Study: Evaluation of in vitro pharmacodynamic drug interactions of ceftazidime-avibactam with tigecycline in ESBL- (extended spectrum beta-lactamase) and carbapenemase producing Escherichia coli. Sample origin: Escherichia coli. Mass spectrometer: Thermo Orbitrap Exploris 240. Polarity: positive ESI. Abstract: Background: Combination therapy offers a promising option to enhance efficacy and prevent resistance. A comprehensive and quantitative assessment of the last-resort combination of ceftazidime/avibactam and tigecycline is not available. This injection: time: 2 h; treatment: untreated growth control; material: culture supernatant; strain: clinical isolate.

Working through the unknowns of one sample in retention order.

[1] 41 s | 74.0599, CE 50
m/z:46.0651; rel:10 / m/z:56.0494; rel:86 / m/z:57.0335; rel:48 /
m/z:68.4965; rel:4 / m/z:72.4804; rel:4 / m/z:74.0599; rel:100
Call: C3H8NO+; most likely C3H7NO as [M+H]+. No structure assigned. (p = 0.89).
Structure candidates for C3H7NO [M+H]+, most likely first: Aminoacetone, CC(=O)CN, p=0.39; Propanamide, CCC(N)=O, p=0.09; 2-aminoprop-2-en-1-ol, C=C(N)CO, p=0.03; other, p=0.49

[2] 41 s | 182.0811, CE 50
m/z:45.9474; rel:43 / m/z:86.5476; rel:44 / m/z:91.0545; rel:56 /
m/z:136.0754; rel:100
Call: C9H12NO3+; most likely C9H11NO3 as [M+H]+. No structure assigned. (p = 0.83).
Structure candidates for C9H11NO3 [M+H]+, most likely first: 3-Hydroxyphenylalanine, NC(Cc1cccc(O)c1)C(=O)O, p=0.30; Tyrosine, NC(Cc1ccc(O)cc1)C(=O)O, p=0.03; other, p=0.67

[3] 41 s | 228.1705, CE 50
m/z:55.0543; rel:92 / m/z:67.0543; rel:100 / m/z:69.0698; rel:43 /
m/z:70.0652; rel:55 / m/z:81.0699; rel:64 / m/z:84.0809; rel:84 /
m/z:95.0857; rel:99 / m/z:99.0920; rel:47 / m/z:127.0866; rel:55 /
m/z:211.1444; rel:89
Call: Best ion formula, uncertain: C11H22N3O2+. (p = 0.67) The spectrum may be mixed.
